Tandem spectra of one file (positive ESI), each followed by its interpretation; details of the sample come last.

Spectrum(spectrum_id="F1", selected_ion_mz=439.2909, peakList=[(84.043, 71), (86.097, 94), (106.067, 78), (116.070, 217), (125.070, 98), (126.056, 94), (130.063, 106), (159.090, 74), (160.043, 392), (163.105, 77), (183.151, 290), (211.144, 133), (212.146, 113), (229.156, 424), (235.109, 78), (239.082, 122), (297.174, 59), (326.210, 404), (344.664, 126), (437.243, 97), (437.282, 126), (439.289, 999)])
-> C22H39N4O5+; most likely C22H38N4O5 as [M+H]+. No structure assigned. Likely class: Polypeptides. A better scan would help confirm this. Confidence 0.93. Eluted at 3.0 min.
Fragment ions: 86.097 C5H12N+; 116.070 C5H10NO2+; 125.070 C6H9N2O+; 126.056 C6H8NO2+; 183.151 C10H19N2O+; 211.144 C11H19N2O2+; 235.109 C12H15N2O3+; 239.082 C14H11N2O2+; 439.289 precursor
Candidates for C22H38N4O5 [M+H]+, with the chance of each: CCC(C)C(N)C(=O)N1CCCC1C(=O)NC(CC(C)C)C(=O)N1CCCC1C(=O)O (in silico) 0.06; CC(C)CC(N)C(=O)N1CCCC1C(=O)NC(CC(C)C)C(=O)N1CCCC1C(=O)O (in silico) 0.06; CCC(C)C(NC(=O)C1CCCN1C(=O)C(N)CC(C)C)C(=O)N1CCCC1C(=O)O (in silico) 0.04; not listed 0.84

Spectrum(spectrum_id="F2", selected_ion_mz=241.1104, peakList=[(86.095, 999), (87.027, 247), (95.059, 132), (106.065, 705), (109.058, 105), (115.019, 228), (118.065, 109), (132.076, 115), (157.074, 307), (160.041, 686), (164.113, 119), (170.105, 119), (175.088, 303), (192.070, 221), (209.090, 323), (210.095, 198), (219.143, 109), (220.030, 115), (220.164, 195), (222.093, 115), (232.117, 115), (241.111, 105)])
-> Low-mass fragments fit 106.065 C7H8N+, 86.095 C5H12N+. Commonly read as 86.095 (leucine or isoleucine immonium), though other structures fit. Ranked ion formulas (unconfirmed): C12H18ClN2O+ (53% of fragment height). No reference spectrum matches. Eluted at 3.0 min.

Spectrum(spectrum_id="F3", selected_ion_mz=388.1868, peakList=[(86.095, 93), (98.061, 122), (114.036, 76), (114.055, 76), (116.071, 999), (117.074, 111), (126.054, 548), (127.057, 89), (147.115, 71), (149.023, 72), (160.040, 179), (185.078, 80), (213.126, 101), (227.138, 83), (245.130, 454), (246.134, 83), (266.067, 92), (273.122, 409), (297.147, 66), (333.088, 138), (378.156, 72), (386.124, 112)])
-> Tentative composition C20H26N3O5+. Confidence 0.62. Eluted at 3.1 min.
Fragment ions: 86.095 C5H12N+; 98.061 C5H8NO+; 114.055 C5H8NO2+; 116.071 C5H10NO2+; 126.054 C6H8NO2+; 147.115 C11H15+; 149.023 C8H5O3+; 160.040 C9H6NO2+; 213.126 C15H17O+; 227.138 C11H19N2O3+; 273.122 C15H17N2O3+
Candidates for C20H25N3O5 [M+H]+, with the chance of each: O=C1CCN(C(=O)NC(Cc2ccccc2)C(=O)N2CCCC2C(=O)O)CC1 0.20; not listed 0.80

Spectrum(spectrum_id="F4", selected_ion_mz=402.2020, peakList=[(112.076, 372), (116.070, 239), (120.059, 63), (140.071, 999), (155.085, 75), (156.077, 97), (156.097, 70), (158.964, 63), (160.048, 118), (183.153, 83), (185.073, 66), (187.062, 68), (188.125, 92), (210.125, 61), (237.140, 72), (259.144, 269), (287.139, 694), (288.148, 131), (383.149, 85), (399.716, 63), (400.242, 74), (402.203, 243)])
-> C21H28N3O5+; most likely C21H27N3O5 as [M+H]+. No structure assigned. A better scan would help confirm this. Confidence 0.75. Eluted at 3.3 min.
Fragment ions: 112.076 C6H10NO+; 116.070 C5H10NO2+; 140.071 C7H10NO2+; 155.085 C12H11+; 156.077 C6H10N3O2+; 237.140 C16H17N2+; 259.144 C15H19N2O2+; 287.139 C16H19N2O3+; 288.148 C19H18N3+; 402.203 precursor

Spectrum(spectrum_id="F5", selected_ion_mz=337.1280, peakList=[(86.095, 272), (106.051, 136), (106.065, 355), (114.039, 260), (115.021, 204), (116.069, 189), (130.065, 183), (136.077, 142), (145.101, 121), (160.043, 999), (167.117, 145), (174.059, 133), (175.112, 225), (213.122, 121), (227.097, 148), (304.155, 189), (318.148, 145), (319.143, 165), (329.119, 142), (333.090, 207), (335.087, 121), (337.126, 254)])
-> Low-mass fragments fit 145.101 C11H13+, 116.069 C5H10NO2+, 86.095 C5H12N+. Commonly read as 86.095 (leucine or isoleucine immonium), though other structures fit. Formula: undetermined. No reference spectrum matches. Eluted at 3.1 min.

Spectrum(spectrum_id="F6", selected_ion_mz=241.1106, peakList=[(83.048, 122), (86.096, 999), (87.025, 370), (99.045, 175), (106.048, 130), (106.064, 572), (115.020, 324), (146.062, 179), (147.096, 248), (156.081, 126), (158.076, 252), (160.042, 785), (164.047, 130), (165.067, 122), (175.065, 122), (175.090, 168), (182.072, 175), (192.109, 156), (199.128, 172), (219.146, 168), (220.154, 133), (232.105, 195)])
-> Low-mass fragments fit 156.081 C11H10N+, 99.045 C5H7O2+, 86.096 C5H12N+. Commonly read as 86.096 (leucine or isoleucine immonium), though other structures fit. Formula: undetermined. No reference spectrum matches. Eluted at 3.0 min.

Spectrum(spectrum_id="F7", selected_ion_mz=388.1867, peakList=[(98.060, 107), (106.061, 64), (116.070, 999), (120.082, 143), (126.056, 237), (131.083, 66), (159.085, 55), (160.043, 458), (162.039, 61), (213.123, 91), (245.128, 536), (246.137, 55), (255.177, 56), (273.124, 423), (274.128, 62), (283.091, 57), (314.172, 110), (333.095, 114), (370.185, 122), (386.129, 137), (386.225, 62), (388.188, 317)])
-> C20H26N3O5+; most likely C20H25N3O5 as [M+H]+. No structure assigned. Likely class: Carboxylic acids and derivatives. A better scan would help confirm this. Confidence 0.93. Eluted at 3.2 min.
Fragment ions: 98.060 C5H8NO+; 116.070 C5H10NO2+; 120.082 C8H10N+; 126.056 C6H8NO2+; 131.083 C5H11N2O2+; 162.039 C5H8NO5+; 213.123 C10H17N2O3+; 245.128 C14H17N2O2+; 255.177 C18H23O+; 273.124 C15H17N2O3+; 388.188 precursor
Candidates for C20H25N3O5 [M+H]+, with the chance of each: O=CN1CCCC1C(=O)NC(Cc1ccccc1)C(=O)N1CCCC1C(=O)O (in silico) 0.18; not listed 0.82

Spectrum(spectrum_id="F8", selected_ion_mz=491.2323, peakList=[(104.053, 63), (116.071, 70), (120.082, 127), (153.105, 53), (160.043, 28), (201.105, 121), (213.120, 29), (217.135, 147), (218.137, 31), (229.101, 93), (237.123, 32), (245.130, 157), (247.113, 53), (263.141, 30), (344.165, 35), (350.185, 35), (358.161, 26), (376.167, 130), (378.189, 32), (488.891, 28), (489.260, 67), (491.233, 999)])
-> Tentative composition C24H35N4O5S+. Confidence 0.65. Eluted at 3.1 min.
Fragment ions: 104.053 C4H10NS+; 116.071 C5H10NO2+; 120.082 C8H10N+; 160.043 C6H10NO2S+; 201.105 C9H17N2OS+; 213.120 C5H17N4O5+; 237.123 C12H17N2O3+; 350.185 C21H24N3O2+; 491.233 precursor
Candidates for C24H34N4O5S [M+H]+, with the chance of each: CSCCC(N)C(=O)N1CCCC1C(=O)NC(Cc1ccccc1)C(=O)N1CCCC1C(=O)O (in silico) 0.08; CSCCC(NC(=O)C1CCCN1C(=O)C(N)Cc1ccccc1)C(=O)N1CCCC1C(=O)O (in silico) 0.05; not listed 0.87

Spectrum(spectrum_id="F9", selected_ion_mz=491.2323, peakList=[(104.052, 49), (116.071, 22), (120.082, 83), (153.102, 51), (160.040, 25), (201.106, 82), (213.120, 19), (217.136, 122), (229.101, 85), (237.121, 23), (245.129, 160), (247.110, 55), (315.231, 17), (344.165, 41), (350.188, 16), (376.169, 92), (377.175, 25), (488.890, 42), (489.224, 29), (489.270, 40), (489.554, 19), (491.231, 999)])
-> Tentative composition C24H35N4O5S+. Confidence 0.58. Eluted at 3.1 min.
Fragment ions: 104.052 C4H10NS+; 116.071 C5H10NO2+; 120.082 C8H10N+; 153.102 C8H13N2O+; 160.040 C9H6NO2+; 201.106 C9H17N2OS+; 213.120 C5H17N4O5+; 315.231 C21H31O2+; 491.231 precursor
Candidates for C24H34N4O5S [M+H]+, with the chance of each: CSCCC(N)C(=O)N1CCCC1C(=O)NC(Cc1ccccc1)C(=O)N1CCCC1C(=O)O (in silico) 0.08; CSCCC(NC(=O)C1CCCN1C(=O)C(N)Cc1ccccc1)C(=O)N1CCCC1C(=O)O (in silico) 0.03; not listed 0.89

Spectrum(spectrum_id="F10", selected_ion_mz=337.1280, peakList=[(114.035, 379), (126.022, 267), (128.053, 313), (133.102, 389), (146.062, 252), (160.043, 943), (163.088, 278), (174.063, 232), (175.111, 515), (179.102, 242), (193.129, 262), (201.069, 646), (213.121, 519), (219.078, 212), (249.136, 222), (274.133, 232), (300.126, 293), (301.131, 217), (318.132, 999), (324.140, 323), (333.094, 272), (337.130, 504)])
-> Low-mass fragments fit 133.102 C10H13+. Formula: undetermined. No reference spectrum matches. Eluted at 3.2 min.

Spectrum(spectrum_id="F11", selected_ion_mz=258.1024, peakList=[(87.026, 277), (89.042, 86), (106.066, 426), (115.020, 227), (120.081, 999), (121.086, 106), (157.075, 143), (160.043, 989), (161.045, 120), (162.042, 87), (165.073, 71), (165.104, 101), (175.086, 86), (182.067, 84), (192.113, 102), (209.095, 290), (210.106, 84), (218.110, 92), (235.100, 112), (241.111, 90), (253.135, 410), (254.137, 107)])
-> Low-mass fragments fit 106.066 C7H8N+. Formula: undetermined. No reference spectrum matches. Eluted at 3.3 min.

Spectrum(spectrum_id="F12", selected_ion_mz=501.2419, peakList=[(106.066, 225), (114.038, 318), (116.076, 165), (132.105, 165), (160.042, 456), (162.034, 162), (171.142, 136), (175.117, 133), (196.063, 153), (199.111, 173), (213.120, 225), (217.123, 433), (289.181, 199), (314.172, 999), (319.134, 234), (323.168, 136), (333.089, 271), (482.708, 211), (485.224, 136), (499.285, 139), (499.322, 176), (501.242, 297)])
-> Formula: undetermined. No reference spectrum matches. Eluted at 3.1 min.

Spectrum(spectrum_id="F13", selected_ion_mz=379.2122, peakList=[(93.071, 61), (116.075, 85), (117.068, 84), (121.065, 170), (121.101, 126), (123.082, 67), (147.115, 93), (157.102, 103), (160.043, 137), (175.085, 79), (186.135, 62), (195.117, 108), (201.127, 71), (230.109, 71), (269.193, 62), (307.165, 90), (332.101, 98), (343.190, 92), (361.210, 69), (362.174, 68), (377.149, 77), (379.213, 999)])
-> Tentative composition C21H31O6+. A better scan would help confirm this. Eluted at 3.3 min.

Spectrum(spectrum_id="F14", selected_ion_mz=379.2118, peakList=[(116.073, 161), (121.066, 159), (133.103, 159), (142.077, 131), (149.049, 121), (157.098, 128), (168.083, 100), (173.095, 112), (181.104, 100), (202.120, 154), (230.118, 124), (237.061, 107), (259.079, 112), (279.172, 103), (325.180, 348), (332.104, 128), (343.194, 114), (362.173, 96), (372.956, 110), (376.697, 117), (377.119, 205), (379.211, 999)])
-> Tentative composition C21H31O6+. Eluted at 3.3 min.

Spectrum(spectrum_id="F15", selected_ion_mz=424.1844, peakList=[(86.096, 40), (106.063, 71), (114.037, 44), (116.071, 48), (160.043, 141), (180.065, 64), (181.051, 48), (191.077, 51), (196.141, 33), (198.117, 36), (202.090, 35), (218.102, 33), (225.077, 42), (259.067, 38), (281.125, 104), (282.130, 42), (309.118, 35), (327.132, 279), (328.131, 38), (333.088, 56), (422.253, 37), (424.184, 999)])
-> C21H27N3NaO5+; most likely C21H27N3O5 as [M+Na]+. No structure assigned. Another ion of the same compound would help confirm this. Confidence 0.84. Eluted at 3.3 min.
Fragment ions: 86.096 C5H12N+; 106.063 C5H9NNa+; 116.071 C5H10NO2+; 191.077 C8H12N2NaO2+; 196.141 C8H19N3NaO+; 218.102 C9H16NO5+; 225.077 C11H13O5+; 259.067 C11H12N2NaO4+; 281.125 C15H18N2NaO2+; 309.118 C16H18N2NaO3+; 424.184 precursor

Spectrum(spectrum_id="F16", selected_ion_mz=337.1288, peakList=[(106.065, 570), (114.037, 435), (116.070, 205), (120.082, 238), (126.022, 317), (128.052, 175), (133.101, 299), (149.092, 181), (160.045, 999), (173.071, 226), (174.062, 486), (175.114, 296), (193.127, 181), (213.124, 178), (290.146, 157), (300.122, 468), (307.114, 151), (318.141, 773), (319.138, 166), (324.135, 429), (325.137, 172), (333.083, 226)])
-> Low-mass fragments fit 116.070 C5H10NO2+. Formula: undetermined. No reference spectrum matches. Eluted at 3.2 min.

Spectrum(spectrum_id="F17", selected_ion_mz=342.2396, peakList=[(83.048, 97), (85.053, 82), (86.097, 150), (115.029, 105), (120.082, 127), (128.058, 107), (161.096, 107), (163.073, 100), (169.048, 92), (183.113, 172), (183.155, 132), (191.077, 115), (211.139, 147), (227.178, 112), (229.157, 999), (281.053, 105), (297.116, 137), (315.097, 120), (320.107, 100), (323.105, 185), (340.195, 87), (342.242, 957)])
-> [M+H]+ of C17H31N3O4; probably diprotin A, CCC(C)C(N)C(=O)N1CCCC1C(=O)NC(C(=O)O)C(C)CC or a near isomer. Likely class: Carboxylic acids and derivatives. A better scan would help confirm this. Confidence 0.87. Eluted at 3.2 min.
Fragment ions: 86.097 C5H12N+; 161.096 C11H13O+; 183.113 C9H15N2O2+; 229.157 C16H21O+; 342.242 precursor
Candidates for C17H31N3O4 [M+H]+, with the chance of each: diprotin A, CCC(C)C(N)C(=O)N1CCCC1C(=O)NC(C(=O)O)C(C)CC 0.29; Leu-Pro-Ile, CCC(C)C(NC(=O)C1CCCN1C(=O)C(N)CC(C)C)C(=O)O 0.06; Ile-Pro-Leu, CCC(C)C(N)C(=O)N1CCCC1C(=O)NC(CC(C)C)C(=O)O 0.03; Leu-Pro-Leu, CC(C)CC(N)C(=O)N1CCCC1C(=O)NC(CC(C)C)C(=O)O 0.03; not listed 0.59

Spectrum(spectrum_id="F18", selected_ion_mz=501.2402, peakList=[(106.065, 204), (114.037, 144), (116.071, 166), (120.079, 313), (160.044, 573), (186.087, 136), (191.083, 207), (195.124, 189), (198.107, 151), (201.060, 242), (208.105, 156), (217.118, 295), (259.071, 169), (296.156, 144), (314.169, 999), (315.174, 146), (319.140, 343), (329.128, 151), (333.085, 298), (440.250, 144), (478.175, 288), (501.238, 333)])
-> Low-mass fragments fit 116.071 C5H10NO2+, 106.065 C7H8N+. Formula: undetermined. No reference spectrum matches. Eluted at 3.1 min.

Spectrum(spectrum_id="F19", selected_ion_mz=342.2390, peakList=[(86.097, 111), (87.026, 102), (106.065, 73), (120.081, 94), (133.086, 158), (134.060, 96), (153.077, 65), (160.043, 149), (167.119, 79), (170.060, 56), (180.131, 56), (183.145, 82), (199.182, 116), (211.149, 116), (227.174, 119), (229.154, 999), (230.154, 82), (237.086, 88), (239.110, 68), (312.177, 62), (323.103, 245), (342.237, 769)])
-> Tentatively diprotin A, CCC(C)C(N)C(=O)N1CCCC1C(=O)NC(C(=O)O)C(C)CC or a related isomer (C17H31N3O4, [M+H]+). Confidence 0.58. Eluted at 3.2 min.
Fragment ions: 86.097 C5H12N+; 106.065 C7H8N+; 120.081 C8H10N+; 134.060 C8H8NO+; 167.119 C9H15N2O+; 170.060 C11H8NO+; 199.182 C11H23N2O+; 211.149 C16H19+; 227.174 C12H23N2O2+; 229.154 C11H21N2O3+; 230.154 C15H20NO+; 342.237 precursor
Candidates for C17H31N3O4 [M+H]+, with the chance of each: diprotin A, CCC(C)C(N)C(=O)N1CCCC1C(=O)NC(C(=O)O)C(C)CC 0.31; Leu-Pro-Ile, CCC(C)C(NC(=O)C1CCCN1C(=O)C(N)CC(C)C)C(=O)O 0.04; not listed 0.65

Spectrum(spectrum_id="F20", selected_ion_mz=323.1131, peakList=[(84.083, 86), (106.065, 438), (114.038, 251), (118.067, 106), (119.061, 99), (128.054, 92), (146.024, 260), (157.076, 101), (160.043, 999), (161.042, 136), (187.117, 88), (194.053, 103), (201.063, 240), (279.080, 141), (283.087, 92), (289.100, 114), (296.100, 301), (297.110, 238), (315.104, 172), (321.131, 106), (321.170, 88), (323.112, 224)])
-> Neutral losses: HCN to 296.100. Low-mass fragments fit 106.065 C7H8N+. Formula: undetermined. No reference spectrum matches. Eluted at 3.0 min.

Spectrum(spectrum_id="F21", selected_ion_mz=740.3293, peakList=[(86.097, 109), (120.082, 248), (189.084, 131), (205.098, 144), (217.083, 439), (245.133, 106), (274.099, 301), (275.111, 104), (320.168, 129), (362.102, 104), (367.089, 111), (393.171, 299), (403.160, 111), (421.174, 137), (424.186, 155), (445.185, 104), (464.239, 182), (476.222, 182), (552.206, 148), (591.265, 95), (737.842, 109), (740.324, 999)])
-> Low-mass fragments fit 86.097 C5H12N+. Commonly read as 86.097 (leucine or isoleucine immonium), though other structures fit. Formula: undetermined. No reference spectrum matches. Eluted at 3.3 min.

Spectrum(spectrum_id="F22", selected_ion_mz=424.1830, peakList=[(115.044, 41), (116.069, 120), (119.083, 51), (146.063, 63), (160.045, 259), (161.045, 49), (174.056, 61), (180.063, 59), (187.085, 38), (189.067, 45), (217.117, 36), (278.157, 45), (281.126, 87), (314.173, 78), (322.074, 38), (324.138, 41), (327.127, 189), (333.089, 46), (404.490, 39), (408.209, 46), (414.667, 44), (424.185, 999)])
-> C21H27N3NaO5+; most likely C21H27N3O5 as [M+Na]+. No structure assigned. Another ion of the same compound would help confirm this. Confidence 0.81. Eluted at 3.3 min.
Fragment ions: 116.069 C5H10NO2+; 161.045 C6H9O5+; 174.056 C10H8NO2+; 424.185 precursor

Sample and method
Organism: Mus musculus
Acquired on: maXis
Preparation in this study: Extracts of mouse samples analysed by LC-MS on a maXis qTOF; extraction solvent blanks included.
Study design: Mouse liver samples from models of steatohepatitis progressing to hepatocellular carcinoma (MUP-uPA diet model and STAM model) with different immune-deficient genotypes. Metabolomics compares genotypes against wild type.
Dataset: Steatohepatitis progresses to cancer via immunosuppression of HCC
